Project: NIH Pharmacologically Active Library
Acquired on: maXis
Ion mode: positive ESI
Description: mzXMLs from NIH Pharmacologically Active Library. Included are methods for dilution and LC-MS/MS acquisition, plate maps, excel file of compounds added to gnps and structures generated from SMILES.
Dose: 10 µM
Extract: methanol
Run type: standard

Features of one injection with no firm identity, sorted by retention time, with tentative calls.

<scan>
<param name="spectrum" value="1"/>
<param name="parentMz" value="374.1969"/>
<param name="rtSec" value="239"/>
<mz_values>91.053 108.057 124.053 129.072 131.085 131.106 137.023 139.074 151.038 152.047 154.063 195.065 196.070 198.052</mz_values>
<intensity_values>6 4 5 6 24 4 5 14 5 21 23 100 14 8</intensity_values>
<annotation>"C7H7+" "" "" "" "C10H11+" "C7H15O2+" "C7H5O3+" "C8H11O2+" "C8H7O3+" "" "C11H8N+" "C10H11O4+" "" ""</annotation>
</scan>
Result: Ion C21H28NO5+, likely [M+H]+ of C21H27NO5; structure open.
Possible structures for C21H27NO5 [M+H]+ (probability): 0.30 CCC(COC(=O)c1cc(OC)c(OC)c(OC)c1)(NC)c1ccccc1; 0.21 COc1cc(C(=O)NCC(C)(O)CCc2ccccc2)cc(OC)c1OC; 0.04 3,4,5-trimethoxy-N-(2-methoxy-2-phenylbutyl)benzamide, CCC(CNC(=O)c1cc(OC)c(OC)c(OC)c1)(OC)c1ccccc1; 0.03 N-(5-hydroxy-3-phenylpentyl)-3,4,5-trimethoxybenzamide, COc1cc(C(=O)NCCC(CCO)c2ccccc2)cc(OC)c1OC; 0.42 not listed

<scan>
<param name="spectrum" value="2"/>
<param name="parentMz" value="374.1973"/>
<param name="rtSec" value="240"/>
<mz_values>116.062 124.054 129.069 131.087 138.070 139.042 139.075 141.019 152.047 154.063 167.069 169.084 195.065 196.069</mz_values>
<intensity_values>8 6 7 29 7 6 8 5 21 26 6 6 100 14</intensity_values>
<annotation>"" "" "C10H9+" "" "" "" "C8H11O2+" "C6H5O4+" "" "C11H8N+" "C9H11O3+" "C9H13O3+" "C10H11O4+" ""</annotation>
</scan>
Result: Ion C21H28NO5+, likely [M+H]+ of C21H27NO5; structure open.
Possible structures for C21H27NO5 [M+H]+ (probability): 0.30 CCC(COC(=O)c1cc(OC)c(OC)c(OC)c1)(NC)c1ccccc1; 0.21 COc1cc(C(=O)NCC(C)(O)CCc2ccccc2)cc(OC)c1OC; 0.04 3,4,5-trimethoxy-N-(2-methoxy-2-phenylbutyl)benzamide, CCC(CNC(=O)c1cc(OC)c(OC)c(OC)c1)(OC)c1ccccc1; 0.03 N-(5-hydroxy-3-phenylpentyl)-3,4,5-trimethoxybenzamide, COc1cc(C(=O)NCCC(CCO)c2ccccc2)cc(OC)c1OC; 0.42 not listed

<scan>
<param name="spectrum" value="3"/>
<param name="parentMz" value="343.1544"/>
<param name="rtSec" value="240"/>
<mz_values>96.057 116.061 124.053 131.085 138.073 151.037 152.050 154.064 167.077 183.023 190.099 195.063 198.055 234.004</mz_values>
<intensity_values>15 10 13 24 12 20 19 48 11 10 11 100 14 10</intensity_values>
<annotation>"" "" "" "C10H11+" "" "C8H7O3+" "" "" "" "" "" "C10H11O4+" "" ""</annotation>
</scan>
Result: Tentative composition C20H23O5+.
Possible structures for C20H22O5 [M+H]+ (probability): 0.20 [(Z)-2-phenylbut-1-enyl] 3,4,5-trimethoxybenzoate, CCC(=COC(=O)c1cc(OC)c(OC)c(OC)c1)c1ccccc1; 0.10 5,6,7,8-tetrahydronaphthalen-2-yl 3,4,5-trimethoxybenzoate, COc1cc(C(=O)Oc2ccc3c(c2)CCCC3)cc(OC)c1OC; 0.07 1,2,3,4-tetrahydronaphthalen-2-yl 2,4,5-trimethoxybenzoate, COc1cc(OC)c(C(=O)OC2CCc3ccccc3C2)cc1OC; 0.06 1,2,3,4-tetrahydronaphthalen-2-yl 3,4,5-trimethoxybenzoate, COc1cc(C(=O)OC2CCc3ccccc3C2)cc(OC)c1OC; 0.57 not listed

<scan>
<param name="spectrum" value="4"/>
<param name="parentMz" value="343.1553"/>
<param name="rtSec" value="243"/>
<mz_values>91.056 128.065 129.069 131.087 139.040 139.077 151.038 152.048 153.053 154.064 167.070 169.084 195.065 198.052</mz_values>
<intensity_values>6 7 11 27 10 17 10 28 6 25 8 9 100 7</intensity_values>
<annotation>"" "" "C10H9+" "C10H11+" "C7H7O3+" "" "C8H7O3+" "" "" "" "C9H11O3+" "C9H13O3+" "C10H11O4+" ""</annotation>
</scan>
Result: Ion C20H23O5+, likely [M+H]+ of C20H22O5; structure open.
Possible structures for C20H22O5 [M+H]+ (probability): 0.06 [(Z)-2-phenylbut-2-enyl] 3,4,5-trimethoxybenzoate, CC=C(COC(=O)c1cc(OC)c(OC)c(OC)c1)c1ccccc1; 0.06 1,2,3,4-tetrahydronaphthalen-2-yl 3,4,5-trimethoxybenzoate, COc1cc(C(=O)OC2CCc3ccccc3C2)cc(OC)c1OC; 0.88 not listed

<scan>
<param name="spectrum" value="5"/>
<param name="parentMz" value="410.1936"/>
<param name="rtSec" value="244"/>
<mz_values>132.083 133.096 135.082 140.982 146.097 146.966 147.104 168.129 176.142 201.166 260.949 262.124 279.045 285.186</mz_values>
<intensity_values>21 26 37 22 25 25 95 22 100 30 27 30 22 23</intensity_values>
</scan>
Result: Composition C22H29NNaO5+; not identified further. This ion alone may not settle the call. Much of the strong signal is not assigned to this ion.

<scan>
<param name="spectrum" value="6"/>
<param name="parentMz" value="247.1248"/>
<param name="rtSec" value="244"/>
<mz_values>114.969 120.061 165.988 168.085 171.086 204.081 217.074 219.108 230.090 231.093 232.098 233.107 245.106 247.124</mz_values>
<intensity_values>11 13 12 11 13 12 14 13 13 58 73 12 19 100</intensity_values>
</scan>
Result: Ion C17H15N2+, likely [M+H]+ of C17H14N2; structure open.

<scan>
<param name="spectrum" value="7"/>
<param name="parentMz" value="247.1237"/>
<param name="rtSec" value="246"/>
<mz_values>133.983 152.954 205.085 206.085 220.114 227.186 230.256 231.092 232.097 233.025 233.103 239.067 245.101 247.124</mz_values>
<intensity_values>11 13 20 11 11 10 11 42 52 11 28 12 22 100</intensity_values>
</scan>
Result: Composition C17H15N2+; not identified further.

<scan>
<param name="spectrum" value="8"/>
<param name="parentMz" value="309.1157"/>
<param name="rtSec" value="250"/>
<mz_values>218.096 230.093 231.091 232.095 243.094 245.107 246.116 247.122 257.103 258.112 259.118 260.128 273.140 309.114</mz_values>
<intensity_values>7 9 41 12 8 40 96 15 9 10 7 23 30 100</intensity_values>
<annotation>"C16H12N+ (loss of C3H6ClN)" "" "" "" "C16H16Cl+ (loss of C3H2N2)" "" "" "" "" "" "" "" "C19H17N2+ (loss of HCl)" "C19H18ClN2+ (precursor)"</annotation>
</scan>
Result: Ion C19H18ClN2+, likely [M+H]+ of C19H17ClN2; structure open.
Possible structures for C19H17ClN2 [M+H]+ (probability): 0.14 2-(2-chloroethyl)-3-phenyl-4,5-dihydrobenzo[g]indazole, ClCCn1nc2c(c1-c1ccccc1)CCc1ccccc1-2; 0.14 6-(2-chloroethyl)-5,11-dimethylpyrido[4,3-b]carbazole, Cc1c2cnccc2c(C)c2c1c1ccccc1n2CCCl; 0.03 6-chloro-1-(4-methylphenyl)-2-propylindole-3-carbonitrile, CCCc1c(C#N)c2ccc(Cl)cc2n1-c1ccc(C)cc1; 0.69 not listed

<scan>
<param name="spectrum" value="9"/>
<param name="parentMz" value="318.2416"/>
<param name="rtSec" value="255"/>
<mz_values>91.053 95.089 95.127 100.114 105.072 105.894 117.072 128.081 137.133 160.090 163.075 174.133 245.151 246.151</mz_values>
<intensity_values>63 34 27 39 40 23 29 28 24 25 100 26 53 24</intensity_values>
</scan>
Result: drofenine, CCN(CC)CCOC(=O)C(c1ccccc1)C1CCCCC1; C20H31NO2, [M+H]+. No standard was run. Much of the strong signal is not assigned to this ion.

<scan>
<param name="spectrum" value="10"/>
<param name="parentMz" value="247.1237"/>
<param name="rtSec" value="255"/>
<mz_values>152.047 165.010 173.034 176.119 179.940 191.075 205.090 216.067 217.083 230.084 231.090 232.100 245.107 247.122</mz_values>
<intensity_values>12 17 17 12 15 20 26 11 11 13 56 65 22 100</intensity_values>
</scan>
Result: Ion C17H15N2+, likely [M+H]+ of C17H14N2; structure open.

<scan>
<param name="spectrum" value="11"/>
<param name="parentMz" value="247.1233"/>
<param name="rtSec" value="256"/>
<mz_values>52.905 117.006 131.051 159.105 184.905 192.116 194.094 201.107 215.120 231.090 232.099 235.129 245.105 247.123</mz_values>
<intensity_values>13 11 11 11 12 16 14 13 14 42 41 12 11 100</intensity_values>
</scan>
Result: Ion C17H15N2+, likely [M+H]+ of C17H14N2; structure open.

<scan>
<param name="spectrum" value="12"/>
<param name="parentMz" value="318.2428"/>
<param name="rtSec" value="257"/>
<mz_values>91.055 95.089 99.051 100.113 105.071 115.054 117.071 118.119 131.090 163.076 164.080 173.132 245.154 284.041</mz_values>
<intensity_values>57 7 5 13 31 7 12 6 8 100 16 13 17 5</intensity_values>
<annotation>"C7H7+" "" "" "C6H14N+" "C8H9+" "C9H7+" "C9H9+" "" "" "C10H11O2+" "" "C13H17+" "C16H21O2+ (loss of C4H11N)" ""</annotation>
</scan>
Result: Ion C20H32NO2+, likely [M+H]+ of C20H31NO2; structure open.
Possible structures for C20H31NO2 [M+H]+ (probability): 0.33 drofenine, CCN(CC)CCOC(=O)C(c1ccccc1)C1CCCCC1; 0.67 not listed

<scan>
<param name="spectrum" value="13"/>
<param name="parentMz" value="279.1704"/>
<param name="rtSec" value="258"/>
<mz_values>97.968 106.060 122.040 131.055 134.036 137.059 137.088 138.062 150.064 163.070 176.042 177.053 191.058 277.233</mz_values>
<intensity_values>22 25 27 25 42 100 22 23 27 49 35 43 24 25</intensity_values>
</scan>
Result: [M+H]+ of C15H22N2O3; best candidate, uncertain: RO 20-1724, CCCCOc1cc(CC2CNC(=O)N2)ccc1OC. Much of the strong signal is not assigned to this ion.

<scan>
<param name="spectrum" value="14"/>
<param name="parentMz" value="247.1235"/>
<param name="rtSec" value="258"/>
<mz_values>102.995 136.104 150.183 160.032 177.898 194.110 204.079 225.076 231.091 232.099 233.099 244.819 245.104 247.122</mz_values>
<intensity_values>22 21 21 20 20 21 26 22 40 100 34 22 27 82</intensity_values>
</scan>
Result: Ion C17H15N2+, likely [M+H]+ of C17H14N2; structure open. Much of the strong signal is not assigned to this ion.

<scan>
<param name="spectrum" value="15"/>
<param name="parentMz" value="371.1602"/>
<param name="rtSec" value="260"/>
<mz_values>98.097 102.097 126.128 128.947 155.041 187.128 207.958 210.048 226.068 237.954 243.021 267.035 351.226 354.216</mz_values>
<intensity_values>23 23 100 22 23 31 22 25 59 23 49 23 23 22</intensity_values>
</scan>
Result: Composition C21H27N2S2+; not identified further.
